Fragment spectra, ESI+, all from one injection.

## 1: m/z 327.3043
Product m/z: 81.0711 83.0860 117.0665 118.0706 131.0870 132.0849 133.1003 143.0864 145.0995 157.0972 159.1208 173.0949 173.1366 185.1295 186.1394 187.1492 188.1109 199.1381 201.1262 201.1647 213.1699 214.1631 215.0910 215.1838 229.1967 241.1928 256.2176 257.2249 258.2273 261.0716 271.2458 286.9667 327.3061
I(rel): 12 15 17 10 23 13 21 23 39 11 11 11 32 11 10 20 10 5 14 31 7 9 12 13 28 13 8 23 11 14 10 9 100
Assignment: Low-mass fragments fit 143.0864 C11H11+, 83.0860 C6H11+. RT = 445 s

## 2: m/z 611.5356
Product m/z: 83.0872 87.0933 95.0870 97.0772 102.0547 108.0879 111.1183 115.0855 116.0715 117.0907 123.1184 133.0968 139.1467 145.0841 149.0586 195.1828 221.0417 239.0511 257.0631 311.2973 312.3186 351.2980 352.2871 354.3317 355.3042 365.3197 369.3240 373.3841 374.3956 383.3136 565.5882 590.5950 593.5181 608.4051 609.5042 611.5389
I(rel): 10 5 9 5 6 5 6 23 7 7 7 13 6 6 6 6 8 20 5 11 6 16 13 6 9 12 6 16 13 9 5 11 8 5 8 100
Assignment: Low-mass fragments fit 133.0968 C5H13N2O2+, 116.0715 C5H10NO2+, 115.0855 C5H11N2O+, 102.0547 C4H8NO2+. RT = 445 s

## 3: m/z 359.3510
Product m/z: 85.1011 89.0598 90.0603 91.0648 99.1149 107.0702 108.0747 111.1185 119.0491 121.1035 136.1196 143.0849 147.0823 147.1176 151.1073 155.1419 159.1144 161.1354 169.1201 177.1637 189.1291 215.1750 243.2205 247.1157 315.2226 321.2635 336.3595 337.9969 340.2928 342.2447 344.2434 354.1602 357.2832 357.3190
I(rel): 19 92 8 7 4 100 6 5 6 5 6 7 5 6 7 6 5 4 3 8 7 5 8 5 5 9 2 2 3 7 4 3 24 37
annotation: [C6H13+] - - - - [C4H11O3+] - - - - - - - - - - - - - [C13H21+] - - - - - - - - - - - - - -
Assignment: Best ion formula, uncertain: C22H47O3+. This scan alone may not settle the call. RT = 446 s.
Chance of each structure for C22H46O3 [M+H]+: 2-(2-octadecoxyethoxy)ethanol, CCCCCCCCCCCCCCCCCCOCCOCCO: 9%; 2-methoxy-3-octadecoxypropan-1-ol, CCCCCCCCCCCCCCCCCCOCC(CO)OC: 8%; 2-[2-(16-methylheptadecoxy)ethoxy]ethanol, CC(C)CCCCCCCCCCCCCCCOCCOCCO: 5%; 1-methoxy-3-octadecoxypropan-2-ol, CCCCCCCCCCCCCCCCCCOCC(O)COC: 5%; other: 73%

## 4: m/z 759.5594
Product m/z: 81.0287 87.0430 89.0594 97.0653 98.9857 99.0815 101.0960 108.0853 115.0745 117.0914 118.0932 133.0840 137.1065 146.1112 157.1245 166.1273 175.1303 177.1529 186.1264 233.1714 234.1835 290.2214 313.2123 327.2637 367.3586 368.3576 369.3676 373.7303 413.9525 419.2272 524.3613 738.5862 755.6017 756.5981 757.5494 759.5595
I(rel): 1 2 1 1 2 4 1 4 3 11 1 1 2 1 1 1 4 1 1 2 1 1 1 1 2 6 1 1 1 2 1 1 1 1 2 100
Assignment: Low-mass fragments fit 137.1065 C8H13N2+, 117.0914 C6H13O2+, 99.0815 C6H11O+, 97.0653 C6H9O+, 89.0594 C4H9O2+, 87.0430 C4H7O2+. RT = 448 s

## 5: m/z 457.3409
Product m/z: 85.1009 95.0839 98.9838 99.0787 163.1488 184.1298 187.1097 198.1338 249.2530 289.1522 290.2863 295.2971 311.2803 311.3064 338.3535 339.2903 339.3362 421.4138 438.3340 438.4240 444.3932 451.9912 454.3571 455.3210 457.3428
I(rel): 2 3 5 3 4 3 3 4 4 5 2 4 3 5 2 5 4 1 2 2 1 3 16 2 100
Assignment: Best ion formula, uncertain: C24H51NaO4P+. Another ion of the same compound would help confirm this. RT = 448 s

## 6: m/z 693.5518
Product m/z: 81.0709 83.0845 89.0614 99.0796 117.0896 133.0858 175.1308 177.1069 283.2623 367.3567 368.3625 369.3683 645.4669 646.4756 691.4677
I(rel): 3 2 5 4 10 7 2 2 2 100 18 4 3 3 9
annotation: - - - - - - - - - [C24H47O2+] - - - - -
Assignment: Tentatively CCCCCCCCCCCCCCCCCCCCCC(=O)OCCOCCOCCOCCOCCOCCOCCOCCO or a related isomer (C38H76O10, [M+H]+). RT = 453 s.
Chance of each structure for C38H76O10 [M+H]+: CCCCCCCCCCCCCCCCCCCCCC(=O)OCCOCCOCCOCCOCCOCCOCCOCCO: 63%; other: 37%

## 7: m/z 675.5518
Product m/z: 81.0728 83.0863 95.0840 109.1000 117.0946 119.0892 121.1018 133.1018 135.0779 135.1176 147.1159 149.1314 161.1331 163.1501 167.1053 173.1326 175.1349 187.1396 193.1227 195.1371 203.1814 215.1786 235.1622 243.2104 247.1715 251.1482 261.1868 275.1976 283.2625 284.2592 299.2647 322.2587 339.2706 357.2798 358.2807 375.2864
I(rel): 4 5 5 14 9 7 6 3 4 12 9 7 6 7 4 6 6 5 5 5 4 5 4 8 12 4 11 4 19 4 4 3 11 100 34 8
annotation: - [C6H11+] - - - - [C9H13+] - - [C10H15+] [C11H15+] [C11H17+] [C12H17+] - - [C13H17+] - - [C12H17O2+] [C12H19O2+] - [C16H23+] - [C18H27+] - - - - [C18H35O2+] - - - - [C24H37O2+] - -
Assignment: Ion C42H75O6+, likely [M+H]+ of C42H74O6; structure open. Likely class: Steroids and steroid derivatives. RT = 454 s.
Chance of each structure for C42H74O6 [M+H]+: CCCCCCC(O)CCCCCCCCCCC(=O)OC1CCC2(C)C(CCC3C2CC(O)C2(C)C(C(C)CCC(=O)O)CCC32)C1 (in silico): 8%; CCCCCCC(O)CCCCCCCCCCC(=O)OC1CCC2(C)C(C1)CC(O)C1C2CCC2(C)C(C(C)CCC(=O)O)CCC12 (in silico): 6%; other: 86%

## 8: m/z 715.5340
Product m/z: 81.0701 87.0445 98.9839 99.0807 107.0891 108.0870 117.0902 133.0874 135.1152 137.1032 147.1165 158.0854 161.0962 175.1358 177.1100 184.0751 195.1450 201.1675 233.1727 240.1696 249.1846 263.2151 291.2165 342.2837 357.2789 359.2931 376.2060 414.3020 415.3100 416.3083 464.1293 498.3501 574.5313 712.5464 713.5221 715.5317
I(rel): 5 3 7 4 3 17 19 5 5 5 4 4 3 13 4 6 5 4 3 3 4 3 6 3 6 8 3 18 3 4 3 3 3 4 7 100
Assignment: Best ion formula, uncertain: C38H76NaO10+. Another ion of the same compound would help confirm this. RT = 455 s

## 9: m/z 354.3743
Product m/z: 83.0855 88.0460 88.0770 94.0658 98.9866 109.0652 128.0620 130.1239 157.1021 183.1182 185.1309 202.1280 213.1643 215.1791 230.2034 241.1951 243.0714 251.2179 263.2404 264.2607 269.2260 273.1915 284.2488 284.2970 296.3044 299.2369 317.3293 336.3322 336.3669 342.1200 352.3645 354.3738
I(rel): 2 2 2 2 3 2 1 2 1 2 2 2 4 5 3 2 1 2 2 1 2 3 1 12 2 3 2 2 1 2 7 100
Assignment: Best ion formula, uncertain: C23H48NO+. This scan alone may not settle the call. RT = 462 s

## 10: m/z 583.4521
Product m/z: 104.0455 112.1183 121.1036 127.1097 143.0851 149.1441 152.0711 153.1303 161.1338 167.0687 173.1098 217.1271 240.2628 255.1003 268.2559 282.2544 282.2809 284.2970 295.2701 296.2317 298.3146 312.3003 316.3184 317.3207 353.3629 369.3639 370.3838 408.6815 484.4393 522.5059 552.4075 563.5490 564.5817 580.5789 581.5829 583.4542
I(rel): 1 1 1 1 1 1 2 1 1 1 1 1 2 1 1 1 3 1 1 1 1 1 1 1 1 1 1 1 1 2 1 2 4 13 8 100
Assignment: Low-mass fragments fit 152.0711 C8H10NO2+, 143.0851 C11H11+. RT = 472 s

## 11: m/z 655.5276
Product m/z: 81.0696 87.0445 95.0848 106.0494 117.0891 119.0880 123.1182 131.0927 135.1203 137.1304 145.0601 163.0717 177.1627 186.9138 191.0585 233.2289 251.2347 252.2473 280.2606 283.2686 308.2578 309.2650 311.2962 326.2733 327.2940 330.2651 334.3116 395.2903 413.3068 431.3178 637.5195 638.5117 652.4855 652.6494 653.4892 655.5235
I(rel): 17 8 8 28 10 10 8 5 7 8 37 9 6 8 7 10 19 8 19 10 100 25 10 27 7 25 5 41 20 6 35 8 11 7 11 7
annotation: [C6H9+] [C4H7O2+] [C7H11+] [C3H8NO3+] - - - - - - [C5H9N2O3+] [C5H11N2O4+] [C13H21+] - - - - - - - [C19H34NO2+] - [C20H39O2+] [C22H34N2+•] - [C18H36NO4+] [C22H40NO+] [C22H39N2O4+] - - - - - - - [C37H71N2O7+ (precursor)]
Assignment: Ion C37H71N2O7+, likely [M+H]+ of C37H70N2O7; structure open. Likely class: Carboxylic acids and derivatives. RT = 474 s.
Chance of each structure for C37H70N2O7 [M+H]+: CC(C)CCCCCCCCCCCC(=O)OC(CCCCCCCCCCCC(C)C)CC(=O)NCC(=O)NC(CO)C(=O)O: 30%; NAGlySer 15:0/17:0, CCCCCCCCCCCCCCC(=O)OC(CCCCCCCC)CCCCCCCC(=O)NCC(=O)NC(CO)C(=O)O: 13%; other: 57%

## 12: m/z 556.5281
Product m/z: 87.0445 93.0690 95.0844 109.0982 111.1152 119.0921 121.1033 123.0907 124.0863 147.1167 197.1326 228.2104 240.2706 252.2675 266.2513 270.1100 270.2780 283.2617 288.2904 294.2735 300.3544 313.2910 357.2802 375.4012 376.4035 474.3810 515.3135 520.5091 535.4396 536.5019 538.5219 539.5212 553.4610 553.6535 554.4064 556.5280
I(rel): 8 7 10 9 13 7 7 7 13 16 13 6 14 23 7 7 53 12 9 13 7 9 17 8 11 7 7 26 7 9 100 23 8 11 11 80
annotation: [C4H7O2+] [C7H9+] - - - - - - - [C11H15+] - - - [C17H34N+] - - [C17H36NO+] [C18H35O2+] [C17H38NO2+] - - - - - - - - [C34H66NO2+ loss of 2 H2O] - - [C34H68NO3+ loss of H2O] - - - - [C34H70NO4+ (precursor)]
Assignment: Ion C34H70NO4+, likely [M+H]+ of C34H69NO4; structure open. Likely class: Sphingolipids. RT = 482 s

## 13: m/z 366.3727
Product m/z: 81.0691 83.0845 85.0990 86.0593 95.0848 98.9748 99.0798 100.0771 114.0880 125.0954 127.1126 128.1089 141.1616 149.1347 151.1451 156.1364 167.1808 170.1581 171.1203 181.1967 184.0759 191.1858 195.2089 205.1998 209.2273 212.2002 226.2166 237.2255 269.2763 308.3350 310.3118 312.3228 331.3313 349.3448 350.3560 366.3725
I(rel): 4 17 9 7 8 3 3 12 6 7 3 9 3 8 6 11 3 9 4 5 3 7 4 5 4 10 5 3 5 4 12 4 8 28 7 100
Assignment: Probably FA 24:1 amide, C24H47NO, as [M+H]+. RT = 483 s

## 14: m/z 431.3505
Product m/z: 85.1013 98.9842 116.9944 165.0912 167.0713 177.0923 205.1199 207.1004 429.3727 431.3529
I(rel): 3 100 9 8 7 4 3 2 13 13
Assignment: Best ion formula, uncertain: C28H47O3+. This scan alone may not settle the call. Much of the strong signal is not assigned to this ion. RT = 490 s

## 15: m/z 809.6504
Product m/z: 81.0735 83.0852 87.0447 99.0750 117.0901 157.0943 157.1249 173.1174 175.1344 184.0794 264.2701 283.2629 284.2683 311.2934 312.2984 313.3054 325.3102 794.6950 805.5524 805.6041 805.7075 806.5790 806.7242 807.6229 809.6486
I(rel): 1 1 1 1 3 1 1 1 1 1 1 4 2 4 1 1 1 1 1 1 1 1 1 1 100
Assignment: Best ion formula, uncertain: C46H90NaO9+. Another ion of the same compound would help confirm this. RT = 493 s

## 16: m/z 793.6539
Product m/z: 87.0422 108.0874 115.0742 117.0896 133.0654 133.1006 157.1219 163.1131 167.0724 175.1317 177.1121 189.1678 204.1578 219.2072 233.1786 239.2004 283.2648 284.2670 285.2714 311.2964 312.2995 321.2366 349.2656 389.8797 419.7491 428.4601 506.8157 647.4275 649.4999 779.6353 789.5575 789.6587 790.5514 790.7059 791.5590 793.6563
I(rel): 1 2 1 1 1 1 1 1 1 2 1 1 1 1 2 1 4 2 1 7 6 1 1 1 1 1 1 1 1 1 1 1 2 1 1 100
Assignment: Best ion formula, uncertain: C48H89O8+. RT = 494 s

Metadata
Species: Homo sapiens
Acquired on: maXis
Extract: 90% ethanol
Material: feces (swab extract)
Dataset: AMG 500 09202016
Tags: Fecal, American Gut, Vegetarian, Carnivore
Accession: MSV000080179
